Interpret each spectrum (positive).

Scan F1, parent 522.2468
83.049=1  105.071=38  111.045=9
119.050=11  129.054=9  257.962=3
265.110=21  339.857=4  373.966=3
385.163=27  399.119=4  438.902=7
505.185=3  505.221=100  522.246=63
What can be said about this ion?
Losses from the precursor: NH3 to 505.221. Candidate ion formulas, none certain: C30H36NO7+ (score 0.54, explains 76%); C25H41NNaO7S+ (score 0.14, explains 79%). If C30H36NO7+: assigned ions: 505.221 C30H33O7+, 385.163 C22H25O6+, 129.054 C6H9O3+, 119.050 C8H7O+, 111.045 C6H7O2+, 105.071 C8H9+. tR 59 s.

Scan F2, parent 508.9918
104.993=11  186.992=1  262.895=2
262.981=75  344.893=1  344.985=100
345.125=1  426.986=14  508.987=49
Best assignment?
Reads as inorganic or metal-containing ion. tR 23 s.

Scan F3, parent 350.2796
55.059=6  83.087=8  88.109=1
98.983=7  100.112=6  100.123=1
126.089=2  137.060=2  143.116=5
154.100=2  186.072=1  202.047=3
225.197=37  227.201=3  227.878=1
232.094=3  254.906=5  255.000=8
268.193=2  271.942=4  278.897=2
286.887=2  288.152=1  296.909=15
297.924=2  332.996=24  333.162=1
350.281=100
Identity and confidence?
Ion formula probably C20H36N3O2+. tR 95 s.

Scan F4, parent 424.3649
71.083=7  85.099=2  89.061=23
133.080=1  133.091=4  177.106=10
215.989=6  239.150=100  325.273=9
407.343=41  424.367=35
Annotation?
[M+NH4]+ of C22H46O6; probably Laureth-5, CCCCCCCCCCCCOCCOCCOCCOCCOCCO or a near isomer. Class: Organooxygen compounds. This scan alone may not settle the call. tR 9 s.
Fragment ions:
m/z 239.150 C10H23O6+
m/z 325.273 C20H37O3+ (loss of C2H13NO3)
m/z 424.367 C22H50NO6+ precursor
Possible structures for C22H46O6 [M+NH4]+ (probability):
Laureth-5, CCCCCCCCCCCCOCCOCCOCCOCCOCCO 0.44
CCCCCCCCCCC(C)OCCOCCOCCOCCOCCO 0.15
CCCCCCCCCC(CC)OCCOCCOCCOCCOCCO 0.08
CCCCCCCC(CCCC)OCCOCCOCCOCCOCCO 0.04
none of these 0.29

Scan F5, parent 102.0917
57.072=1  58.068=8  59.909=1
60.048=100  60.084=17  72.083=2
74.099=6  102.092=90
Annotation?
Ion formula probably C5H12NO+. tR 68 s.

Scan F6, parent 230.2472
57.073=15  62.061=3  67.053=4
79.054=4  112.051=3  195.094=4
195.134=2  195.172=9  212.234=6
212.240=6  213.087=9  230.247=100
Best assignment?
Ion C14H32NO+, likely [M+H]+ of C14H31NO; structure open. tR 66 s.

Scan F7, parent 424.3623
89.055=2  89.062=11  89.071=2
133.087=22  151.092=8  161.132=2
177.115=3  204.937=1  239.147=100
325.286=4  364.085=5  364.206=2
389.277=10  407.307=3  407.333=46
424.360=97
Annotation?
[M+NH4]+ of C22H46O6; probably Laureth-5, CCCCCCCCCCCCOCCOCCOCCOCCOCCO or a near isomer. Class: Organooxygen compounds. This scan alone may not settle the call. tR 65 s.
Fragment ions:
m/z 239.147 C10H23O6+
m/z 424.360 C22H50NO6+ precursor
Possible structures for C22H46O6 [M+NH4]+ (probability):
Laureth-5, CCCCCCCCCCCCOCCOCCOCCOCCOCCO 0.44
CCCCCCCCCCC(C)OCCOCCOCCOCCOCCO 0.15
CCCCCCCCCC(CC)OCCOCCOCCOCCOCCO 0.08
CCCCCCCC(CCCC)OCCOCCOCCOCCOCCO 0.04
none of these 0.29

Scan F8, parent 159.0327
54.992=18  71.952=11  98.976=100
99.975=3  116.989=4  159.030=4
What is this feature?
Reads as inorganic or metal-containing ion. tR 8 s.

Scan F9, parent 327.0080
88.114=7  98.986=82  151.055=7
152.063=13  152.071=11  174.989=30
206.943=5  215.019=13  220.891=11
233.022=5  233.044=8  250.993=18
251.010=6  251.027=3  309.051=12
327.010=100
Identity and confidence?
Ion C9H19Cl3O4P+, likely [M+H]+ of C9H18Cl3O4P; structure open. tR 81 s.

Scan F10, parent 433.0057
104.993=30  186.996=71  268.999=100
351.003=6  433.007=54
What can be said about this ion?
Probably not a sample metabolite as such: salt cluster ion, C10H15O10Na6+. tR 23 s.

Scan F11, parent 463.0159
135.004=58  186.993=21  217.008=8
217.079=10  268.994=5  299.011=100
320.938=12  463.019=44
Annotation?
Candidate ion formulas, none certain: C11H17N2O14P2+ (score 0.13, explains 100%). tR 23 s.

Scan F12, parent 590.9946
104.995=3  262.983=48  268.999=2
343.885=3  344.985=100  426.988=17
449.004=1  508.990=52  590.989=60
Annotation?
Reads as inorganic or metal-containing ion. tR 24 s.

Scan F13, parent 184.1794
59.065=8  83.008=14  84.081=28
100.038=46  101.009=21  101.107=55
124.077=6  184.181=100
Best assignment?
Ion formula probably C10H22N3+. This ion alone may not settle the call. tR 81 s.

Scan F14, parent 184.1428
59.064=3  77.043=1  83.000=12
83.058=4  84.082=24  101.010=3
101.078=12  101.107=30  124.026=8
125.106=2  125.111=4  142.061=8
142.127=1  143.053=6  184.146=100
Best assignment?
Ion formula probably C9H18N3O+. The call may need more than this one scan. tR 71 s.

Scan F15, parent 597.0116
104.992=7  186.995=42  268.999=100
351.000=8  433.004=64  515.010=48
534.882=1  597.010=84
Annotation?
Probably not a sample metabolite as such: salt cluster ion, C14H21O14Na8+. tR 24 s.

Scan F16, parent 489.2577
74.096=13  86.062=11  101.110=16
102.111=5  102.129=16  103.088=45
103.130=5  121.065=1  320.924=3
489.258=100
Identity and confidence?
Small ions: 103.088 C4H11N2O+, 102.129 C6H16N+, 74.096 C4H12N+. tR 33 s.

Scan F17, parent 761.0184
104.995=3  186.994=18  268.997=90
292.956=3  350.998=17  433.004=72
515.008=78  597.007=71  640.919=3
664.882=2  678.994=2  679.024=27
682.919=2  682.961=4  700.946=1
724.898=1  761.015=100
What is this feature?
Probably not a sample metabolite as such: salt cluster ion, C18H27O18Na10+. tR 24 s.

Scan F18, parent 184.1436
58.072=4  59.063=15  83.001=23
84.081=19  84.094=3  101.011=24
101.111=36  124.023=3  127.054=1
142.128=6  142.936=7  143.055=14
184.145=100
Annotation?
Ion formula probably C9H18N3O+. This ion alone may not settle the call. tR 12 s.

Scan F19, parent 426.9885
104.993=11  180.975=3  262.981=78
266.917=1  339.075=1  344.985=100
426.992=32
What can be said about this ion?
Reads as inorganic or metal-containing ion. tR 23 s.

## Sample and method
Study design: Mice fed a 5% ethanol diet for 10 days were injected with adenovirus expressing shRNA against Bmal1 or a control shRNA (Lacz) to test how Bmal1 knockdown affects liver metabolism. Liver tissue from each group was pooled. Pooled plasma, lipid standards and pooled experiment samples served as QC and standards.
This injection: material: lipid standards; run type: standard; method: positive mode
Dataset: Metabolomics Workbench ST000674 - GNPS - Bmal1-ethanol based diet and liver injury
